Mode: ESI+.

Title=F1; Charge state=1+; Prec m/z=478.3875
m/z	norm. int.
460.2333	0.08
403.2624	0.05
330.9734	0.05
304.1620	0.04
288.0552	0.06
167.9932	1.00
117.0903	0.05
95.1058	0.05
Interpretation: Best ion formula, uncertain: C29H52NO4+. A better scan would help confirm this. Some main peaks are unassigned, so the spectrum may be mixed. tR 1760 s.

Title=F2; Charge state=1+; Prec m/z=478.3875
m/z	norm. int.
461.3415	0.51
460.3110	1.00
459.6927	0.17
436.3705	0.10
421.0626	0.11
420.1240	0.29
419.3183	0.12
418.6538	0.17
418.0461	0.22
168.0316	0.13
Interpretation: Ion formula C29H52NO4+; adduct and structure open. A better scan would help confirm this. Some main peaks are unassigned, so the spectrum may be mixed. tR 1760 s.

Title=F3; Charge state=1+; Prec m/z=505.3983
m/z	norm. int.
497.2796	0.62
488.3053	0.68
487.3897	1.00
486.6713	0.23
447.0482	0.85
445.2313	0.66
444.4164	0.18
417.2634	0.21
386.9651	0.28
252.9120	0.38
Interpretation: Best ion formula, uncertain: C30H53N2O4+. tR 1758 s.

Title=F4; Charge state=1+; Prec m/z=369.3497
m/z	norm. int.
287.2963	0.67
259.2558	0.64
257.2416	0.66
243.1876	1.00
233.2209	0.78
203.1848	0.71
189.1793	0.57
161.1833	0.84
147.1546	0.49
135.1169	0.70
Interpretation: Best ion formula, uncertain: C27H45+. A better scan would help confirm this. Some main peaks are unassigned, so the spectrum may be mixed. tR 1778 s.

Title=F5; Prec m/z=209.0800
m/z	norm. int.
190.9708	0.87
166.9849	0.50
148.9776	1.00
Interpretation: Best ion formula, uncertain: C11H13O4+. A better scan would help confirm this. Some main peaks are unassigned, so the spectrum may be mixed. tR 1763 s.

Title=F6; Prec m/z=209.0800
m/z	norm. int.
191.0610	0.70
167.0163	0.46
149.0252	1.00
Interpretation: Best ion formula, uncertain: C11H13O4+. Some main peaks are unassigned, so the spectrum may be mixed. tR 1773 s.

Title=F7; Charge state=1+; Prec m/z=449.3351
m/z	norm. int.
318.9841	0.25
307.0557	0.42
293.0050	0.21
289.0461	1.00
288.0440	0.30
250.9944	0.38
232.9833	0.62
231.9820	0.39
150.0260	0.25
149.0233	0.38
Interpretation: Best ion formula, uncertain: C26H45N2O4+. A better scan would help confirm this. Some main peaks are unassigned, so the spectrum may be mixed. tR 1786 s.

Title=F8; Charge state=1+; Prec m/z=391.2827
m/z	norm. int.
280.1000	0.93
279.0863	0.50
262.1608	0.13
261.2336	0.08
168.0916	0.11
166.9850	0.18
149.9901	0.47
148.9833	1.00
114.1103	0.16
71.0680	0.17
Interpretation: Best ion formula, uncertain: C24H39O4+. A better scan would help confirm this. Some main peaks are unassigned, so the spectrum may be mixed. tR 1766 s.

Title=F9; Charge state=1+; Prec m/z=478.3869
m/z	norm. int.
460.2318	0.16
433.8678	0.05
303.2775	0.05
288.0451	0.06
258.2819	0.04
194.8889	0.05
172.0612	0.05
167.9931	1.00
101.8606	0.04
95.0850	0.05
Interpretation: Best ion formula, uncertain: C29H52NO4+. A better scan would help confirm this. Some main peaks are unassigned, so the spectrum may be mixed. tR 1779 s.

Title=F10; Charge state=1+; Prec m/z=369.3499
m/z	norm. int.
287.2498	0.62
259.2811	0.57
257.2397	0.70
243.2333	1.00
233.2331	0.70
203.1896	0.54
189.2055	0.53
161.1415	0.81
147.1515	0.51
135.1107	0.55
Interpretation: Best ion formula, uncertain: C27H45+. A better scan would help confirm this. Some main peaks are unassigned, so the spectrum may be mixed. tR 1770 s.

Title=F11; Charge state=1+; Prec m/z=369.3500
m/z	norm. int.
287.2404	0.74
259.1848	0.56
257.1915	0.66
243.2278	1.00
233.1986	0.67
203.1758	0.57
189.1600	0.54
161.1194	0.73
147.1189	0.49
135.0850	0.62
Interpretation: Best ion formula, uncertain: C27H45+. A better scan would help confirm this. Some main peaks are unassigned, so the spectrum may be mixed. tR 1759 s.

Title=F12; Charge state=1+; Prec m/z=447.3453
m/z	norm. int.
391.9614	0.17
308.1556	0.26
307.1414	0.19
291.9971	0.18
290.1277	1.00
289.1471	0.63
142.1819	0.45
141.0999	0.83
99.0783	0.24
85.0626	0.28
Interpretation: Best ion formula, uncertain: C28H47O4+. A better scan would help confirm this. Some main peaks are unassigned, so the spectrum may be mixed. tR 1761 s.

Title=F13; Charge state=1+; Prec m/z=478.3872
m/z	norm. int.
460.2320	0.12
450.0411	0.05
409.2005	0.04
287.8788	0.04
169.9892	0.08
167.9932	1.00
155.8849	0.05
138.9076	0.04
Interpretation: Best ion formula, uncertain: C29H52NO4+. A better scan would help confirm this. Some main peaks are unassigned, so the spectrum may be mixed. tR 1770 s.

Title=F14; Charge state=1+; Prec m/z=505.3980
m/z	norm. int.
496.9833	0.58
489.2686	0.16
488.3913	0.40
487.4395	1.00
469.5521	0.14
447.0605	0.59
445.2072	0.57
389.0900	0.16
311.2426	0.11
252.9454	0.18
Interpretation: Best ion formula, uncertain: C30H53N2O4+. A better scan would help confirm this. Some main peaks are unassigned, so the spectrum may be mixed. tR 1785 s.

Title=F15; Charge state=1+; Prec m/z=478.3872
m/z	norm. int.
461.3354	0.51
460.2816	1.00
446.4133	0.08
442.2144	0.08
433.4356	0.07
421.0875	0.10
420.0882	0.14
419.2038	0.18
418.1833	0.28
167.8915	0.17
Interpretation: Best ion formula, uncertain: C29H52NO4+. Some main peaks are unassigned, so the spectrum may be mixed. tR 1771 s.

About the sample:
Organism or sample type: Homo sapiens
Mass spectrometer: LTQ Velos ETD
Clinical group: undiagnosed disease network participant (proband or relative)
Material: blood plasma
Method: LC-MS/MS lipidomics, positive mode
Title: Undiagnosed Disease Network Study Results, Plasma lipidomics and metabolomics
